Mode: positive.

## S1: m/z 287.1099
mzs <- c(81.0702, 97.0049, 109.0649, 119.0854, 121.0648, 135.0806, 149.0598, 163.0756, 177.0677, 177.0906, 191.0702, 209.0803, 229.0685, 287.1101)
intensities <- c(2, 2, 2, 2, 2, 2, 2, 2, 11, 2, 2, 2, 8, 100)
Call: Ion C11H20NaO7+, likely [M+Na]+ of C11H20O7; structure open. This ion alone may not settle the call. Estimated probability 0.80. tR 213 s.
Assigned peaks: 287.1101 C11H20NaO7+ precursor; 229.0685 C8H14NaO6+ loss of C3H6O; 209.0803 C11H13O4+ loss of H7NaO3; 191.0702 C11H11O3+ loss of H9NaO4; 163.0756 C10H11O2+; 149.0598 C9H9O2+; 135.0806 C9H11O+; 121.0648 C8H9O+; 119.0854 C9H11+; 109.0649 C7H9O+; 81.0702 C6H9+

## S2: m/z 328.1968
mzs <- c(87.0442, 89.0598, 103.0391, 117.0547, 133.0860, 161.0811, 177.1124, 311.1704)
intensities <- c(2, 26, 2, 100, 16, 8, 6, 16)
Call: Likely COC(=O)COCCOCCOCCOCCOCCO (C13H26O8, [M+NH4]+). Class: Carboxylic acids and derivatives. Estimated probability 0.73. tR 226 s.
Assigned peaks: 311.1704 C13H27O8+ loss of NH3; 177.1124 C8H17O4+ from *CCOCCOCCOCCO; 161.0811 C7H13O4+; 133.0860 C6H13O3+ from *CCOCCOCCO; 117.0547 C5H9O3+; 89.0598 C4H9O2+ from *CCOCCO
Chance of each structure for C13H26O8 [M+NH4]+: 0.73 COC(=O)COCCOCCOCCOCCOCCO; 0.27 not listed

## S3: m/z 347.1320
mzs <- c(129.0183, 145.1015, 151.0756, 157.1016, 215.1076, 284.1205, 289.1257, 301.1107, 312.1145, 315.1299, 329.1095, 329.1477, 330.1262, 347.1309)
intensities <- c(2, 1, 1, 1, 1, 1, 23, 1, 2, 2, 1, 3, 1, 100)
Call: Ion C13H24NaO9+, likely [M+Na]+ of C13H24O9; structure open. This ion alone may not settle the call. Estimated probability 0.85. tR 232 s.
Assigned peaks: 347.1309 C13H24NaO9+ precursor; 289.1257 C11H22NaO7+ loss of C2H2O2; 157.1016 C12H13+; 151.0756 C9H11O2+; 145.1015 C11H13+; 129.0183 C5H5O4+

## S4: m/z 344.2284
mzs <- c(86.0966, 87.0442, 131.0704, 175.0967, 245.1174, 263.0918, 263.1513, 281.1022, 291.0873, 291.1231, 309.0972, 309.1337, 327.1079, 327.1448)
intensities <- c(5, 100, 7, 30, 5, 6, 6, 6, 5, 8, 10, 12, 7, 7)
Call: [M+NH4]+ of C14H30O8; best candidate, uncertain: heptaethylene glycol, OCCOCCOCCOCCOCCOCCOCCO. Estimated probability 0.67. tR 242 s.
Assigned peaks: 175.0967 C8H15O4+; 131.0704 C6H11O3+; 87.0442 C4H7O2+
Chance of each structure for C14H30O8 [M+NH4]+: 0.67 heptaethylene glycol, OCCOCCOCCOCCOCCOCCOCCO; 0.33 not listed

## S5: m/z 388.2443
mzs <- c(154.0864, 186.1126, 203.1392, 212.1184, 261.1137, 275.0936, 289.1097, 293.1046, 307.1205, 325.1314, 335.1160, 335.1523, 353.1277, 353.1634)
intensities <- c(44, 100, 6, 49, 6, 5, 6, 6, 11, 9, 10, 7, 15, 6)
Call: Low-mass fragments fit 154.0864 C8H12NO2+. Candidate ion formulas, none certain: C18H34N3O6+ (score 0.38, explains 39%). tR 245 s.

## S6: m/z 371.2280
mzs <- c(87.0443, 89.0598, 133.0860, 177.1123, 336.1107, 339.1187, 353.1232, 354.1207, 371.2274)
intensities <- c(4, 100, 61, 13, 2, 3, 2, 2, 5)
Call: [M+H]+ of C16H34O9; best candidate, uncertain: Octaethylene glycol, OCCOCCOCCOCCOCCOCCOCCOCCO. Estimated probability 0.64. tR 215 s.
Assigned peaks: 371.2274 C16H35O9+ precursor; 177.1123 C8H17O4+; 133.0860 C6H13O3+; 89.0598 C4H9O2+
Chance of each structure for C16H34O9 [M+H]+: 0.64 Octaethylene glycol, OCCOCCOCCOCCOCCOCCOCCOCCO; 0.36 not listed

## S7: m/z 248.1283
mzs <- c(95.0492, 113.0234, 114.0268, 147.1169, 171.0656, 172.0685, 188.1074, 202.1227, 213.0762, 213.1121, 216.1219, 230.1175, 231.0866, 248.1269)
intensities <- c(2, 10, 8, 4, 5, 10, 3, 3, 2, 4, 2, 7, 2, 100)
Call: Best ion formula, uncertain: C14H18NO3+. Estimated probability 0.75. tR 212 s.
Assigned peaks: 248.1269 C14H18NO3+ precursor; 230.1175 C14H16NO2+ loss of H2O; 202.1227 C13H16NO+ loss of CH2O2; 188.1074 C12H14NO+ loss of C2H4O2; 147.1169 C11H15+; 113.0234 C5H5O3+; 95.0492 C6H7O+

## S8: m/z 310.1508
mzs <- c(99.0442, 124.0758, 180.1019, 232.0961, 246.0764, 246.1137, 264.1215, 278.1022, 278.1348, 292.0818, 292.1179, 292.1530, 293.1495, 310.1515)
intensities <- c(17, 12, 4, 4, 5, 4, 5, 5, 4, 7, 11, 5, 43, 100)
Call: Best ion formula, uncertain: C12H24NO8+. A better scan would help confirm this. tR 240 s.

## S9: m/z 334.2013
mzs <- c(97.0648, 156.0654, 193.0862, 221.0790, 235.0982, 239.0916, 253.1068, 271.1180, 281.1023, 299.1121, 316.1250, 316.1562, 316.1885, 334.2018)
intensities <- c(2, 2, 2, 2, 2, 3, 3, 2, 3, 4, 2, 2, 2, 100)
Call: Ion formula C19H28NO4+; adduct and structure open. A better scan would help confirm this. tR 228 s.

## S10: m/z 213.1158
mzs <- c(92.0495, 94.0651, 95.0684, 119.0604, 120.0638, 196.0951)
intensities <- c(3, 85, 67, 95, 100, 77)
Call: Low-mass fragments fit 94.0651 C6H8N+. tR 242 s.

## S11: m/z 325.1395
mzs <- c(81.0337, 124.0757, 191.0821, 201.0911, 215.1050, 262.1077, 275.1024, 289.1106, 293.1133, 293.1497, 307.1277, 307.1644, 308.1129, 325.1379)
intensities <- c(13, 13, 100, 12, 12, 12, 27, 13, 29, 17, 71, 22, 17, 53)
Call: Likely Quinoxalinedione + 2Methyl +, Cc1cc2[nH]c(=O)c(=O)n(CC(O)C(O)C(O)CO)c2cc1C or a close isomer (C15H20N2O6, [M+H]+). Estimated probability 0.75. tR 224 s.
Assigned peaks: 325.1379 C15H21N2O6+ precursor; 308.1129 C15H18NO6+ loss of NH3; 293.1133 C14H17N2O5+ loss of CH4O; 275.1024 C14H15N2O4+ loss of CH6O2; 262.1077 C14H16NO4+ loss of CH5NO2; 201.0911 C13H13O2+; 191.0821 C10H11N2O2+; 124.0757 C7H10NO+; 81.0337 C5H5O+
Chance of each structure for C15H20N2O6 [M+H]+: 0.26 Quinoxalinedione + 2Methyl +, Cc1cc2[nH]c(=O)c(=O)n(CC(O)C(O)C(O)CO)c2cc1C; 0.74 not listed

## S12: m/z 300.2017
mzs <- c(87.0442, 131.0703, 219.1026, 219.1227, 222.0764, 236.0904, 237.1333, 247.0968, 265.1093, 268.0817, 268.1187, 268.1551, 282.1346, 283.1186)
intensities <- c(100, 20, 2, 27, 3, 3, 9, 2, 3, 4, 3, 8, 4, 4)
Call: [M+NH4]+ of C12H26O7; best candidate, uncertain: Hexaethylene glycol, OCCOCCOCCOCCOCCOCCO. Estimated probability 0.58. tR 221 s.
Assigned peaks: 237.1333 C10H21O6+ loss of C2H9NO; 219.1227 C10H19O5+ loss of C2H11NO2; 131.0703 C6H11O3+; 87.0442 C4H7O2+
Chance of each structure for C12H26O7 [M+NH4]+: 0.58 Hexaethylene glycol, OCCOCCOCCOCCOCCOCCO; 0.42 not listed

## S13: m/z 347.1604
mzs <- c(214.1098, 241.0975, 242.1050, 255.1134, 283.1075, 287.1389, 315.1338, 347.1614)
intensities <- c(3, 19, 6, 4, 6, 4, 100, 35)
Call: [M+H]+ of C18H22N2O5; a weak lead is COc1cc(-c2nc3c(n2O)C(=O)CC(C)(C)C3)cc(OC)c1OC or something close to it. Estimated probability 0.52. tR 225 s.
Assigned peaks: 347.1614 C18H23N2O5+ precursor; 315.1338 C17H19N2O4+ loss of CH4O; 283.1075 C16H15N2O3+ loss of C2H8O2; 255.1134 C15H15N2O2+ loss of C3H8O3; 241.0975 C14H13N2O2+

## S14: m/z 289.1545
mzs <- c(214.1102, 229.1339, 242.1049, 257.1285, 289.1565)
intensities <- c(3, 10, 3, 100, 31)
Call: [M+H]+ of C16H20N2O3; best candidate, uncertain: COC(=O)c1ccc(C)cc1C1=NC(C)(C(C)C)C(=O)N1. Estimated probability 0.62. tR 220 s.
Assigned peaks: 289.1565 C16H21N2O3+ precursor; 257.1285 C15H17N2O2+ loss of CH4O; 229.1339 C14H17N2O+ loss of C2H4O2
Chance of each structure for C16H20N2O3 [M+H]+: 0.62 COC(=O)c1ccc(C)cc1C1=NC(C)(C(C)C)C(=O)N1; 0.16 Imazamethabenz methyl (meta), COC(=O)c1cc(C)ccc1C1=NC(C)(C(C)C)C(=O)N1; 0.06 Rollipyrrole, C=CC1=C(C)C(=O)NC1(C=C1NC(=O)C(CC)=C1C)OC; 0.04 CCC1=C(C)C(=O)NC1=Cc1[nH]c(C)c(C(=O)OC)c1C; 0.12 not listed

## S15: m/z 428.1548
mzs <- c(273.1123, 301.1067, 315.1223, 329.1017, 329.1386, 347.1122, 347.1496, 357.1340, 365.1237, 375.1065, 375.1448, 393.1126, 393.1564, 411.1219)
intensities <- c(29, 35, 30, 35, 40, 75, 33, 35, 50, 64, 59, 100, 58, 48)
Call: Ion C19H26NO10+, likely [M+NH4]+ of C19H22O10; structure open. Estimated probability 0.88. tR 227 s.
Assigned peaks: 375.1065 C19H19O8+ loss of 2 H2O + NH3; 365.1237 C18H21O8+ loss of CH5NO2; 347.1122 C18H19O7+ loss of CH7NO3; 329.1017 C18H17O6+ loss of CH9NO4; 315.1223 C18H19O5+; 301.1067 C17H17O5+; 273.1123 C16H17O4+

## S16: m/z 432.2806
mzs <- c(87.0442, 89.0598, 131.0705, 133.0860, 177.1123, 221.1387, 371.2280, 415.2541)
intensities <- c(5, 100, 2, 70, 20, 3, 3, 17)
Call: Likely Nonaethylene glycol, OCCOCCOCCOCCOCCOCCOCCOCCOCCO (C18H38O10, [M+NH4]+). Class: Organooxygen compounds. Estimated probability 0.88. tR 231 s.
Assigned peaks: 415.2541 C18H39O10+ loss of NH3; 177.1123 C8H17O4+ from *CCOCCOCCOCCO; 133.0860 C6H13O3+ from *CCOCCOCCO; 89.0598 C4H9O2+ from *CCOCCO; 87.0442 C4H7O2+
Chance of each structure for C18H38O10 [M+NH4]+: 0.88 Nonaethylene glycol, OCCOCCOCCOCCOCCOCCOCCOCCOCCO; 0.12 not listed

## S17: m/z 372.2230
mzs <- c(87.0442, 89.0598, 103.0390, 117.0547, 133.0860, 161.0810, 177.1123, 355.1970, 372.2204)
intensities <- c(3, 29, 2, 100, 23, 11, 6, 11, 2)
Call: Likely COC(=O)COCCOCCOCCOCCOCCOCCO (C15H30O9, [M+NH4]+). Class: Carboxylic acids and derivatives. Estimated probability 0.73. tR 245 s.
Assigned peaks: 372.2204 C15H34NO9+ precursor; 355.1970 C15H31O9+ loss of NH3; 177.1123 C8H17O4+ from *CCOCCOCCOCCO; 161.0810 C7H13O4+; 133.0860 C6H13O3+ from *CCOCCOCCO; 117.0547 C5H9O3+; 89.0598 C4H9O2+ from *CCOCCO
Chance of each structure for C15H30O9 [M+NH4]+: 0.73 COC(=O)COCCOCCOCCOCCOCCOCCO; 0.05 O=C(O)CCOCCOCCOCCOCCOCCOCCO; 0.22 not listed

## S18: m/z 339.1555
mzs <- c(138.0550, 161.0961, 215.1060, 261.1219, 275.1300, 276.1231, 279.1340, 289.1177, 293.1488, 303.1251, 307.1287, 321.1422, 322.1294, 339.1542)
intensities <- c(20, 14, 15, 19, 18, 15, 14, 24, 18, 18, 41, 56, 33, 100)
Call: Ion formula C16H23N2O6+; adduct and structure open. Estimated probability 0.98. tR 217 s.
Assigned peaks: 339.1542 C16H23N2O6+ precursor; 322.1294 C16H20NO6+ loss of NH3; 307.1287 C15H19N2O5+ loss of CH4O; 293.1488 C15H21N2O4+ loss of CH2O2; 289.1177 C15H17N2O4+ loss of CH6O2; 279.1340 C14H19N2O4+ loss of C2H4O2; 276.1231 C15H18NO4+ loss of CH5NO2; 215.1060 C14H15O2+; 161.0961 C11H13O+; 138.0550 C7H8NO2+

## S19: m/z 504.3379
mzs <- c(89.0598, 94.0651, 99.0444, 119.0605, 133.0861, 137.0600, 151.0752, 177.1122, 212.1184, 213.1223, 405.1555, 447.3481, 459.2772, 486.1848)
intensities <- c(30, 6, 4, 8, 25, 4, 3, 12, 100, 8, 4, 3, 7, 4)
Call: Best ion formula, uncertain: C22H50NO11+. tR 245 s.

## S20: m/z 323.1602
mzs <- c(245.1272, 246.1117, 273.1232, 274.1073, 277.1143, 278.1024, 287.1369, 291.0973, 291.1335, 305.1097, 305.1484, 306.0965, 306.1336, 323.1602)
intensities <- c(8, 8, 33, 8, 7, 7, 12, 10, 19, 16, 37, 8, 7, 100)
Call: Ion formula C16H23N2O5+; adduct and structure open. Estimated probability 0.98. tR 217 s.
Assigned peaks: 323.1602 C16H23N2O5+ precursor; 306.1336 C16H20NO5+ loss of NH3; 291.1335 C15H19N2O4+ loss of CH4O; 278.1024 C14H16NO5+ loss of C2H7N; 274.1073 C15H16NO4+ loss of CH7NO; 273.1232 C15H17N2O3+ loss of CH6O2; 246.1117 C14H16NO3+ loss of C2H7NO2

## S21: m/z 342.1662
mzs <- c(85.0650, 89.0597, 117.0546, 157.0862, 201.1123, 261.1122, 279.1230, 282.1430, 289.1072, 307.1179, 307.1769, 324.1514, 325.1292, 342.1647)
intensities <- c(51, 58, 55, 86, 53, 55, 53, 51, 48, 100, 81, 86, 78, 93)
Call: Best ion formula, uncertain: C15H24N3O6+. A better scan would help confirm this. tR 245 s.

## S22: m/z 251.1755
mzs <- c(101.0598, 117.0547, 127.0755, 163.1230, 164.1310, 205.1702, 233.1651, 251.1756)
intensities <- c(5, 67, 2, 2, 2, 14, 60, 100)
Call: Ion C14H23N2O2+, likely [M+H]+ of C14H22N2O2; structure open. Estimated probability 0.95. tR 241 s.
Assigned peaks: 251.1756 C14H23N2O2+ precursor; 233.1651 C14H21N2O+ loss of H2O; 205.1702 C13H21N2+ loss of CH2O2; 101.0598 C5H9O2+

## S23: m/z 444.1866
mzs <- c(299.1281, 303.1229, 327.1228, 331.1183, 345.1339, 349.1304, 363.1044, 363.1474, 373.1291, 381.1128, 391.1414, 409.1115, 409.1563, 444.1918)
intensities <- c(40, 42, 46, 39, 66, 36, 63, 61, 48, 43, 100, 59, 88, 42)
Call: Ion C20H30NO10+, likely [M+NH4]+ of C20H26O10; structure open. Estimated probability 0.96. tR 234 s.
Assigned peaks: 444.1918 C20H30NO10+ precursor; 373.1291 C20H21O7+ loss of H9NO3; 345.1339 C19H21O6+ loss of CH9NO4; 331.1183 C18H19O6+; 327.1228 C19H19O5+; 303.1229 C17H19O5+; 299.1281 C18H19O4+

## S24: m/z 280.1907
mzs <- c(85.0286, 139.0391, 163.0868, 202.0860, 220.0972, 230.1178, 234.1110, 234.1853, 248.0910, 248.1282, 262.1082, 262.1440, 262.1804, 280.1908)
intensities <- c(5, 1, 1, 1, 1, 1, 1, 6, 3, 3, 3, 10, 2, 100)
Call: Best ion formula, uncertain: C16H26NO3+. tR 221 s.

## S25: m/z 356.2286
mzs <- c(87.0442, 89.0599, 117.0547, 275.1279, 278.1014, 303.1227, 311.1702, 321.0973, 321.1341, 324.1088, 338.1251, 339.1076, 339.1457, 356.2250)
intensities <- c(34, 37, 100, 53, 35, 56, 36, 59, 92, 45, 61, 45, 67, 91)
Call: Precursor loses C2H7N to 311.1702. Low-mass fragments fit 117.0547 C5H9O3+, 89.0599 C4H9O2+, 87.0442 C4H7O2+. tR 226 s.

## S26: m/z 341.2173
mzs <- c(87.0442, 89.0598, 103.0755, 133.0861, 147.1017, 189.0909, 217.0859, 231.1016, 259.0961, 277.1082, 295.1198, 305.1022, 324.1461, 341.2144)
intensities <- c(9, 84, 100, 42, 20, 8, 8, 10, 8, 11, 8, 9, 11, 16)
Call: [M+H]+ of C15H32O8; a weak lead is COCCOCCOCCOCCOCCOCCOCCO or something close to it. Estimated probability 0.51. tR 238 s.
Assigned peaks: 341.2144 C15H33O8+ precursor; 147.1017 C7H15O3+; 133.0861 C6H13O3+; 103.0755 C5H11O2+; 89.0598 C4H9O2+; 87.0442 C4H7O2+
Chance of each structure for C15H32O8 [M+H]+: 0.39 COCCOCCOCCOCCOCCOCCOCCO; 0.61 not listed

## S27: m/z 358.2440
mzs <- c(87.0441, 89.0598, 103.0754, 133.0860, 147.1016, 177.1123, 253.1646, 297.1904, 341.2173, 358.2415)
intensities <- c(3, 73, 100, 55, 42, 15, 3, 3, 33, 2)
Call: Likely COCCOCCOCCOCCOCCOCCOCCO (C15H32O8, [M+NH4]+). Estimated probability 0.76. tR 237 s.
Assigned peaks: 358.2415 C15H36NO8+ precursor; 341.2173 C15H33O8+ loss of NH3; 177.1123 C8H17O4+; 147.1016 C7H15O3+ from *CCOCCOCCOC; 133.0860 C6H13O3+; 103.0754 C5H11O2+ from *CCOCCOC; 89.0598 C4H9O2+
Chance of each structure for C15H32O8 [M+NH4]+: 0.76 COCCOCCOCCOCCOCCOCCOCCO; 0.24 not listed

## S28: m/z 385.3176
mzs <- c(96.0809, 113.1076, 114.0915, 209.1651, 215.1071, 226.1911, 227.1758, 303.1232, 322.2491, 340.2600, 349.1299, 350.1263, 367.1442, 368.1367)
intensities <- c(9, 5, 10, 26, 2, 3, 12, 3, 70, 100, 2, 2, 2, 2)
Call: Precursor loses C2H7N to 340.2600. Low-mass fragments fit 114.0915 C6H12NO+, 96.0809 C6H10N+. Candidate ion formulas, none certain: C20H41N4O3+ (score 0.35, explains 76%). tR 223 s.

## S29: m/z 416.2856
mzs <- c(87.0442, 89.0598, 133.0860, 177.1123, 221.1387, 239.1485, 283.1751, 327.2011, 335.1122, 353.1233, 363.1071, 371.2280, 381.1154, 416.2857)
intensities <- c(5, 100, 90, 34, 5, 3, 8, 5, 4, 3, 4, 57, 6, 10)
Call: Ion C18H42NO9+, likely [M+NH4]+ of C18H38O9; structure open. Class: Organooxygen compounds. Estimated probability 0.82. tR 214 s.
Assigned peaks: 416.2857 C18H42NO9+ precursor; 371.2280 C16H35O9+ loss of C2H7N; 327.2011 C14H31O8+ loss of C4H11NO; 283.1751 C12H27O7+; 221.1387 C10H21O5+; 177.1123 C8H17O4+; 133.0860 C6H13O3+; 89.0598 C4H9O2+; 87.0442 C4H7O2+
Chance of each structure for C18H38O9 [M+NH4]+: 0.41 3,6,9,12,15,18,21,24-octaoxahexacosan-1-ol, CCOCCOCCOCCOCCOCCOCCOCCOCCO; 0.59 not listed

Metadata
Study organism: Coral reef
Study design: Exudates released by coral reef primary producers (two corals and three algal types) from Mo'orea were profiled by untargeted LC-MS/MS in incubation experiments. The design compares producer incubations with control seawater aquaria, in day and night incubations.
Run details: material: seawater exudate (dissolved organic matter); setting: coral reef, Mo'orea (mesocosm incubation)
Dataset: IIN - Coral Reef Metabolites Moorea
Tags: GNPS, iin, coral reef, Moorea
MassIVE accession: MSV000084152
